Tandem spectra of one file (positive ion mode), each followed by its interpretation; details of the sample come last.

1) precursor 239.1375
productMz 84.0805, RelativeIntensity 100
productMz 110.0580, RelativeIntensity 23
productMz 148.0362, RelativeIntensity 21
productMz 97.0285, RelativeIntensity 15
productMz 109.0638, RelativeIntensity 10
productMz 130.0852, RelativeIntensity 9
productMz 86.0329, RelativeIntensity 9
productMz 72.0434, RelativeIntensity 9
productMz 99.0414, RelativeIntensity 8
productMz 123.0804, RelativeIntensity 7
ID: Tentative formulas, best first: C12H19N2O3+ (score 0.34, explains 63%). Low-mass fragments fit 84.0805 C5H10N+, 72.0434 C3H6NO+. Possible markers: 84.0805 (lysine or pipecolate immonium). tR 7.1 min.

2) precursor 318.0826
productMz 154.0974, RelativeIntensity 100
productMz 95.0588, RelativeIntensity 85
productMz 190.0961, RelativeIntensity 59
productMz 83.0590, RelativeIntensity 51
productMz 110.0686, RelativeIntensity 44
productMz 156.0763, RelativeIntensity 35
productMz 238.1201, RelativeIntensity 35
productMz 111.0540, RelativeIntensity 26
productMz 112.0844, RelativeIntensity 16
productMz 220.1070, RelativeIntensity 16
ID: Losses from the precursor: H3PO4 to 220.1070. tR 7.1 min.

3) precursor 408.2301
productMz 288.1910, RelativeIntensity 100
productMz 253.1214, RelativeIntensity 61
productMz 372.2130, RelativeIntensity 57, ion C18H26N7O2+ loss of 2 H2O
productMz 208.0957, RelativeIntensity 53, ion C11H14NO3+
productMz 180.1003, RelativeIntensity 44, ion C10H14NO2+
productMz 236.0894, RelativeIntensity 42
productMz 288.2104, RelativeIntensity 37, ion C11H26N7O2+
productMz 270.1831, RelativeIntensity 36
productMz 215.1371, RelativeIntensity 35, ion C10H19N2O3+
productMz 225.1175, RelativeIntensity 33
ID: Ion formula probably C18H30N7O4+. This ion alone may not settle the call. tR 7.1 min.

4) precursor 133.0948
productMz 73.0475, RelativeIntensity 100
productMz 45.0320, RelativeIntensity 88, ion C2H5O+ loss of C3H8N2O
productMz 70.0646, RelativeIntensity 53, ion C4H8N+ loss of CH5NO2
productMz 73.0631, RelativeIntensity 33, ion C4H9O+ loss of CH4N2O
productMz 41.0387, RelativeIntensity 26, ion C3H5+ loss of C2H8N2O2
productMz 44.0559, RelativeIntensity 22
productMz 74.0231, RelativeIntensity 19, ion C2H4NO2+ loss of C3H9N
productMz 43.0183, RelativeIntensity 16, ion C2H3O+ loss of C3H10N2O
productMz 43.0539, RelativeIntensity 11, ion C3H7+ loss of C2H6N2O2
productMz 42.9974, RelativeIntensity 11
ID: Likely formula C5H12N2O2 ([M+H]+, ion C5H13N2O2+). Class: Carboxylic acids and derivatives. tR 7.1 min.
Structure candidates for C5H12N2O2 [M+H]+, most likely first: Ornithine, NCCCC(N)C(=O)O (0.12) | none of these (0.88)

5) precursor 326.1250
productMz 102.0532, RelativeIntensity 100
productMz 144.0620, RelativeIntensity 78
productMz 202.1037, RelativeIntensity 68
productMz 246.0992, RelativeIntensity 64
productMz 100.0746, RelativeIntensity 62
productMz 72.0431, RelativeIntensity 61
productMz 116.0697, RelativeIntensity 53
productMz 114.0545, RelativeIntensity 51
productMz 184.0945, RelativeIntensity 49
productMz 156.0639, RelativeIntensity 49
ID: Low-mass fragments fit 116.0697 C5H10NO2+, 102.0532 C4H8NO2+, 72.0431 C3H6NO+. tR 7.1 min.

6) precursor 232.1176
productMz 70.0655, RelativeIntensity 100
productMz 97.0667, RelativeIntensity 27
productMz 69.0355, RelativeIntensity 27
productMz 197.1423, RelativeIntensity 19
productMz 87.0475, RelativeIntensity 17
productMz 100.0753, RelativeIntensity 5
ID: Losses from the precursor: C6H10O5 to 70.0655. Low-mass fragments fit 70.0655 C4H8N+. Possible markers: 70.0655 (proline immonium). tR 7.1 min.

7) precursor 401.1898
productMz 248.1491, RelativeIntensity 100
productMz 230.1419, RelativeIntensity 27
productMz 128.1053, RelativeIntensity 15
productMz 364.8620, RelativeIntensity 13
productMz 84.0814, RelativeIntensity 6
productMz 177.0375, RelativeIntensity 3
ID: Tentative formulas, best first: C18H29N2O8+ (score 0.09, explains 87%). Low-mass fragments fit 84.0814 C5H10N+. tR 7.1 min.

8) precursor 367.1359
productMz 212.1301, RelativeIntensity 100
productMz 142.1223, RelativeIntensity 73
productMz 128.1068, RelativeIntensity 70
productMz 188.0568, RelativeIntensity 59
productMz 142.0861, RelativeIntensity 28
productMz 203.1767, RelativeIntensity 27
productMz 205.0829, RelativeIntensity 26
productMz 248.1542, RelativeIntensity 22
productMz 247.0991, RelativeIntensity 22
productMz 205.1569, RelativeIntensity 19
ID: Losses from the precursor: C6H10O5 to 205.0829. tR 7.1 min.

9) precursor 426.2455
productMz 426.2482, RelativeIntensity 100, ion C18H32N7O5+ precursor
productMz 409.2234, RelativeIntensity 29
productMz 270.1447, RelativeIntensity 13
productMz 209.1402, RelativeIntensity 7
productMz 237.1347, RelativeIntensity 7
productMz 173.0887, RelativeIntensity 6
productMz 112.0854, RelativeIntensity 5, ion C5H10N3+
productMz 408.2505, RelativeIntensity 5
productMz 242.1187, RelativeIntensity 3
productMz 364.2134, RelativeIntensity 3
ID: Ion formula probably C18H32N7O5+. A better scan would help confirm this. tR 7.2 min.
Structure candidates for C18H31N7O5 [M+H]+, most likely first: NC(N)=NCCCC(N)C(=O)N1CCCC1C(=O)N1CCCC1C(=O)NCC(=O)O (0.25) | NC(N)=NCCCC(N)C(=O)N1CCCC1C(=O)NCC(=O)N1CCCC1C(=O)O (0.08) | none of these (0.67)

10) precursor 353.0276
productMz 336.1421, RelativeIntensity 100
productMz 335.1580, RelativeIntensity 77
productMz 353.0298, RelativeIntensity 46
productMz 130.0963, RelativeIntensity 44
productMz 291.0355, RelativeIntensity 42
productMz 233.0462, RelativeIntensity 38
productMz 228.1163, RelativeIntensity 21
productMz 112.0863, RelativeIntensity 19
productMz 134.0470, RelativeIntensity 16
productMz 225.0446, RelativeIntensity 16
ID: Unassigned. tR 7.2 min.

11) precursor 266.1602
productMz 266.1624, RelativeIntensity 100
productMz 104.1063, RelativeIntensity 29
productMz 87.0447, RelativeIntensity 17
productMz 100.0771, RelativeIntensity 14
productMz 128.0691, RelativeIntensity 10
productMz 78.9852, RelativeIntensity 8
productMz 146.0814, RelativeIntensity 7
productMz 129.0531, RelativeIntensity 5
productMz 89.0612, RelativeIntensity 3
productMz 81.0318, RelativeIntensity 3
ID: Losses from the precursor: C6H10O5 to 104.1063. Low-mass fragments fit 104.1063 C5H14NO+, 87.0447 C4H7O2+. Possible markers: 104.1063 (choline). tR 7.2 min.

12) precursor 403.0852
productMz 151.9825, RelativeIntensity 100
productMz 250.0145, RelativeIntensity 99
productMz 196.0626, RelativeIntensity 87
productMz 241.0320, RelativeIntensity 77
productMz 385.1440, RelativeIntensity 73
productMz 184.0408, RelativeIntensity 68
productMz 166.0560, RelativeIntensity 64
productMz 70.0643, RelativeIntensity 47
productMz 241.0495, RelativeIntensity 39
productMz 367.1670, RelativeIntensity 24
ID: Tentative formulas, best first: C17H15N4O8+ (score 0.13, explains 86%). Losses from the precursor: C6H10O5 to 241.0320. Low-mass fragments fit 70.0643 C4H8N+. Possible markers: 70.0643 (proline immonium). tR 7.2 min.

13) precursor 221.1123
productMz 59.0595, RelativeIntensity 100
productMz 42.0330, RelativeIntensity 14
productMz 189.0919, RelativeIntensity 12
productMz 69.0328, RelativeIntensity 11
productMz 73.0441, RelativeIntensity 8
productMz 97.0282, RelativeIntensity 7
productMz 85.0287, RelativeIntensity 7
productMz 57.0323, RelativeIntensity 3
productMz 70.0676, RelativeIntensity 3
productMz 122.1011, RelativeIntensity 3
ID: Tentative formulas, best first: C8H17N2O5+ (score 0.48, explains 74%). Losses from the precursor: C6H10O5 to 59.0595. Low-mass fragments fit 85.0287 C4H5O2+, 59.0595 C2H7N2+, 42.0330 C2H4N+. tR 7.2 min.

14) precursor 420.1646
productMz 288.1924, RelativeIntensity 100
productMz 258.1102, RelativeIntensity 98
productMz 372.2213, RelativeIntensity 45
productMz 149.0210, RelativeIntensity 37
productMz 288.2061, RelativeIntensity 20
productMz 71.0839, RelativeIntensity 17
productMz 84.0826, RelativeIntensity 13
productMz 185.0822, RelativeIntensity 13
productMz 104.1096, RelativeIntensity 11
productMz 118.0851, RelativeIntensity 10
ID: Losses from the precursor: C6H10O5 to 258.1102. Low-mass fragments fit 118.0851 C5H12NO2+, 71.0839 C5H11+. tR 7.2 min.

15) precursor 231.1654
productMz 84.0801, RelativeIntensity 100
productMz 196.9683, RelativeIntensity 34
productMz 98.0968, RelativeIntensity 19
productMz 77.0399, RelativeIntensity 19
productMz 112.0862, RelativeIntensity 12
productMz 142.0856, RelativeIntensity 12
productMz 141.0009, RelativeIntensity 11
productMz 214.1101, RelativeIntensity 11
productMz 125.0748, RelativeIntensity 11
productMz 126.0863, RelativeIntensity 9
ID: Low-mass fragments fit 98.0968 C6H12N+, 84.0801 C5H10N+. Possible markers: 84.0801 (lysine or pipecolate immonium). tR 7.2 min.

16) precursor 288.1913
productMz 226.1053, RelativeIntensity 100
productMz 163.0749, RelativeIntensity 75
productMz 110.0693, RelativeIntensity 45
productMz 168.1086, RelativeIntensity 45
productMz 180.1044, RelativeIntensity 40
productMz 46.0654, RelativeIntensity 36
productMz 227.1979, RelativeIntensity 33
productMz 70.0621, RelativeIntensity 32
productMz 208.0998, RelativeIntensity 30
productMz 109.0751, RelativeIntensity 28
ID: Low-mass fragments fit 46.0654 C2H8N+. tR 7.2 min.

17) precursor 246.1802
productMz 84.0801, RelativeIntensity 100, ion C5H10N+
productMz 228.1240, RelativeIntensity 56
productMz 156.1021, RelativeIntensity 18, ion C8H14NO2+ loss of C3H10N2O
productMz 126.0913, RelativeIntensity 5, ion C7H12NO+
productMz 85.0286, RelativeIntensity 4, ion C4H5O2+
productMz 96.0794, RelativeIntensity 4, ion C6H10N+
productMz 168.1041, RelativeIntensity 3
productMz 130.0845, RelativeIntensity 2
productMz 141.0584, RelativeIntensity 2
productMz 70.0644, RelativeIntensity 2
ID: Likely formula C11H23N3O3 ([M+H]+, ion C11H24N3O3+). Class: Carboxylic acids and derivatives. tR 7.2 min.

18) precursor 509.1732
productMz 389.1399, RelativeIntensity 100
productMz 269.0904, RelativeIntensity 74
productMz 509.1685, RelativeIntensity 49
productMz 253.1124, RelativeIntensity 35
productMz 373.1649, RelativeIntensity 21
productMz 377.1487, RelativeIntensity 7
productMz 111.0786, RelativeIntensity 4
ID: Tentative formulas, best first: C21H34O12P+ (score 0.19, explains 100%). tR 7.2 min.

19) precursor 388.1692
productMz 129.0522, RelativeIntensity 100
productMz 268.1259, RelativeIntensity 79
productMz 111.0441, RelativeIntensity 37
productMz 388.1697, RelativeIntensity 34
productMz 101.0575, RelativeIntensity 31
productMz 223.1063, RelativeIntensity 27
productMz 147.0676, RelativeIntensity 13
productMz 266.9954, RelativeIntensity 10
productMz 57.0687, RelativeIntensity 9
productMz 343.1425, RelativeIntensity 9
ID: Tentative formulas, best first: C16H26N3O8+ (score 0.11, explains 83%). Low-mass fragments fit 57.0687 C4H9+. tR 7.2 min.

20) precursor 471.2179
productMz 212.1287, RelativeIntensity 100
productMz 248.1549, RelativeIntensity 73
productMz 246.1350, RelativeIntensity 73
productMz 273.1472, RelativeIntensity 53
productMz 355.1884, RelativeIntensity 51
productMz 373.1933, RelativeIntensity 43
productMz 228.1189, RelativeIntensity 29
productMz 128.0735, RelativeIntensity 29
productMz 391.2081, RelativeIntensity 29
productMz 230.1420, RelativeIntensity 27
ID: Unknown. tR 7.2 min.

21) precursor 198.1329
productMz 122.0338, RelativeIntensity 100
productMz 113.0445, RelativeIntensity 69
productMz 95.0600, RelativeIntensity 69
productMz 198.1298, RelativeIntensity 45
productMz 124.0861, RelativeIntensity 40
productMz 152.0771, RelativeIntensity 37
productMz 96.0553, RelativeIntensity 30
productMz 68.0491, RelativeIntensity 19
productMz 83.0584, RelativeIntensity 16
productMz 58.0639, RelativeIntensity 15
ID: Unknown. tR 7.3 min.

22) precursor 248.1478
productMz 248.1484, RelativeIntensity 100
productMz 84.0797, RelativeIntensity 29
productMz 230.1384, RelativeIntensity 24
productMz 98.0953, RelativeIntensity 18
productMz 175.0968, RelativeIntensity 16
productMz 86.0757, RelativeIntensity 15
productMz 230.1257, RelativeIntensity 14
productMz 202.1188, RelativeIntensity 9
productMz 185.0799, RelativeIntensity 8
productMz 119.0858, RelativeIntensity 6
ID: Tentative formulas, best first: C11H22NO5+ (score 0.82, explains 71%). Top candidate: [M+H]+ of C11H21NO5. If C11H22NO5+: main product ions: 230.1384 C11H20NO4+, 185.0799 C9H13O4+, 175.0968 C8H15O4+, 119.0858 C9H11+, 98.0953 C6H12N+, 84.0797 C5H10N+. Losses from the precursor: H2O to 230.1384. tR 7.3 min.

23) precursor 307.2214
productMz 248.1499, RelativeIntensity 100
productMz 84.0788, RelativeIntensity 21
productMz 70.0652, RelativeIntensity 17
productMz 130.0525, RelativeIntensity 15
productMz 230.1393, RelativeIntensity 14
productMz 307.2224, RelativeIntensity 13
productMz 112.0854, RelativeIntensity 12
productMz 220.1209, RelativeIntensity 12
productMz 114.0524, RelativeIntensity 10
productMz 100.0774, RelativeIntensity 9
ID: Losses from the precursor: C3H9N to 248.1499. Low-mass fragments fit 84.0788 C5H10N+, 70.0652 C4H8N+. Possible markers: 84.0788 (lysine or pipecolate immonium), 70.0652 (proline immonium). tR 7.3 min.

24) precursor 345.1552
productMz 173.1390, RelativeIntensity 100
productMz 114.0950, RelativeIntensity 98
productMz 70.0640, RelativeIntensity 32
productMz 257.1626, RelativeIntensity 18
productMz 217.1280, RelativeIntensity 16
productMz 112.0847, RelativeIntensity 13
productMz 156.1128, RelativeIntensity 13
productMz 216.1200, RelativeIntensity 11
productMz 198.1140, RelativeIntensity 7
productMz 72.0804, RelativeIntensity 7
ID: Low-mass fragments fit 72.0804 C4H10N+, 70.0640 C4H8N+. Possible markers: 70.0640 (proline immonium). tR 7.3 min.

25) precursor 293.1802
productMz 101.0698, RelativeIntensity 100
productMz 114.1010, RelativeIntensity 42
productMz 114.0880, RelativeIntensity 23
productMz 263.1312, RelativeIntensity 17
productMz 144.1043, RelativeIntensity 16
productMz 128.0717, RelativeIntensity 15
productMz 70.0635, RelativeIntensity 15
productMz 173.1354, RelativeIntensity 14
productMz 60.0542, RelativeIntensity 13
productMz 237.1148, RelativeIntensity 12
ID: Low-mass fragments fit 101.0698 C4H9N2O+, 70.0635 C4H8N+. tR 7.3 min.

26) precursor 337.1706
productMz 114.0953, RelativeIntensity 100
productMz 173.1394, RelativeIntensity 67, ion C7H17N4O+
productMz 70.0643, RelativeIntensity 38, ion C4H8N+
productMz 112.0856, RelativeIntensity 12, ion C5H10N3+
productMz 217.1293, RelativeIntensity 10, ion C8H17N4O3+
productMz 257.1611, RelativeIntensity 10, ion C11H21N4O3+ loss of CH4O4
productMz 60.0546, RelativeIntensity 10
productMz 156.1126, RelativeIntensity 9, ion C7H14N3O+
productMz 216.1225, RelativeIntensity 9, ion C10H18NO4+
productMz 72.0795, RelativeIntensity 7, ion C4H10N+
ID: Ion formula probably C12H25N4O7+. tR 7.3 min.

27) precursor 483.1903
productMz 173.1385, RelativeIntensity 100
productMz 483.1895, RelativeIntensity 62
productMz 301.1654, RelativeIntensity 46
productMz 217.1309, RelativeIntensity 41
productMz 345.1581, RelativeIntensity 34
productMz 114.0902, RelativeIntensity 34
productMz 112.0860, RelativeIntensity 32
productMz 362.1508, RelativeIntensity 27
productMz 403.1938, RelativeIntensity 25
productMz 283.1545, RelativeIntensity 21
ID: No confident match or formula. tR 7.3 min.

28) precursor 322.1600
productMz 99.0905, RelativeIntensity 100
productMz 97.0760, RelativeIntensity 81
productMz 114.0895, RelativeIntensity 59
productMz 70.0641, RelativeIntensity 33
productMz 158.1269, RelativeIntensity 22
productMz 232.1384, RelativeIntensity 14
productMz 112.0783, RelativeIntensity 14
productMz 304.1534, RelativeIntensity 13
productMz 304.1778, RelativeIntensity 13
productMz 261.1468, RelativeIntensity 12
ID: Low-mass fragments fit 99.0905 C5H11N2+, 97.0760 C5H9N2+, 70.0641 C4H8N+. Possible markers: 70.0641 (proline immonium). tR 7.3 min.

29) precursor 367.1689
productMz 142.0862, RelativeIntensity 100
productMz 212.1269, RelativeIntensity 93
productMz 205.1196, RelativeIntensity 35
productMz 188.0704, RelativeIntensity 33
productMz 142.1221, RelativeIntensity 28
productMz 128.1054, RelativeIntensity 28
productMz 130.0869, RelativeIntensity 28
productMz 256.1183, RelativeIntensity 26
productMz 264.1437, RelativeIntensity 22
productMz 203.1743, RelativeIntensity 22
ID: Tentative formulas, best first: C14H27N2O9+ (score 0.25, explains 84%). Losses from the precursor: C6H10O5 to 205.1196. tR 7.3 min.

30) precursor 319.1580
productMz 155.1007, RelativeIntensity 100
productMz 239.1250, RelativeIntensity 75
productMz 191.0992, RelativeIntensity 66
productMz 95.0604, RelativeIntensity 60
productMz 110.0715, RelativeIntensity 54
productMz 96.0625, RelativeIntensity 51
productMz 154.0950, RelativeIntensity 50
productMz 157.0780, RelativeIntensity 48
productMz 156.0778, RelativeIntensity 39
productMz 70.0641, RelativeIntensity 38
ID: Low-mass fragments fit 95.0604 C5H7N2+, 70.0641 C4H8N+. Possible markers: 70.0641 (proline immonium). tR 7.3 min.

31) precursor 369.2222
productMz 369.2239, RelativeIntensity 100, ion C16H29N6O4+ precursor
productMz 213.1273, RelativeIntensity 66
productMz 351.2161, RelativeIntensity 49
productMz 352.1993, RelativeIntensity 48, ion C16H26N5O4+ loss of NH3
productMz 70.0654, RelativeIntensity 35, ion C4H8N+
productMz 157.1064, RelativeIntensity 30, ion C6H13N4O+
productMz 290.1967, RelativeIntensity 20, ion C15H24N5O+ loss of CH5NO3
productMz 112.0843, RelativeIntensity 20, ion C5H10N3+
productMz 254.1635, RelativeIntensity 16
productMz 237.1362, RelativeIntensity 14
ID: Likely H-arg-pro-pro-oh sulfate salt, NC(N)=NCCCC(N)C(=O)N1CCCC1C(=O)N1CCCC1C(=O)O or a close isomer (C16H28N6O4, [M+H]+). Class: Polypeptides. tR 7.3 min.
Structure candidates for C16H28N6O4 [M+H]+, most likely first: H-arg-pro-pro-oh sulfate salt, NC(N)=NCCCC(N)C(=O)N1CCCC1C(=O)N1CCCC1C(=O)O (0.73) | none of these (0.27)

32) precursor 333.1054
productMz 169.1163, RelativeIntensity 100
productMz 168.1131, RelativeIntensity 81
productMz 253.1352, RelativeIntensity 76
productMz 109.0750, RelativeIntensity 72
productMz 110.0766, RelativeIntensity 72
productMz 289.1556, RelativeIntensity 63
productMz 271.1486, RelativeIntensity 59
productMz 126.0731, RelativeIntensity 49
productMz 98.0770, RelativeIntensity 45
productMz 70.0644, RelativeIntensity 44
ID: Low-mass fragments fit 70.0644 C4H8N+. Possible markers: 70.0644 (proline immonium). tR 7.3 min.

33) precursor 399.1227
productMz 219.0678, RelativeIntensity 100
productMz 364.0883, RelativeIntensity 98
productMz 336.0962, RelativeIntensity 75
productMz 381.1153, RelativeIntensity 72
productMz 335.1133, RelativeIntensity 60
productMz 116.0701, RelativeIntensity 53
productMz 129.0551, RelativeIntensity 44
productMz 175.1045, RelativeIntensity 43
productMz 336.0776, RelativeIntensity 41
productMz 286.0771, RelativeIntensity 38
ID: Tentative formulas, best first: C18H22F2N2O4P+ (score 0.72, explains 91%). Top candidate: [M+H]+ of C18H21F2N2O4P. If C18H22F2N2O4P+: fragments: 381.1153 C18H20F2N2O3P+, 364.0883 C18H17F2NO3P+, 336.0776 C16H16FNO4P+. Losses from the precursor: H2O to 381.1153, H2O + NH3 to 364.0883. tR 7.4 min.

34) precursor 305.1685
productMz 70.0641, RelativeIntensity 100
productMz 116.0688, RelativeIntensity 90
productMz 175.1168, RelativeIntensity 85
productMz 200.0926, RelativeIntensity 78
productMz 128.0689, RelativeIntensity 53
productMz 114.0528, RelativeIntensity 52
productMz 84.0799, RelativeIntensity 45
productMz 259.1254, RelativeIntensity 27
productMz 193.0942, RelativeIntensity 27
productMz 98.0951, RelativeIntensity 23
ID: Losses from the precursor: C2H6O to 259.1254. Low-mass fragments fit 116.0688 C5H10NO2+, 98.0951 C6H12N+, 84.0799 C5H10N+, 70.0641 C4H8N+. Possible markers: 84.0799 (lysine or pipecolate immonium), 70.0641 (proline immonium). tR 7.4 min.

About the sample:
Preparation in this study: UPLC-QTOF-MS of vinegar, positive mode.
Study design: Metabolites in vinegar were profiled by UPLC-QTOF-MS.
Sample: run type: pooled QC; method: positive mode UPLC-QTOF
Study: Analysis of metabolites in vinegar using UPLC-Qtof-MS
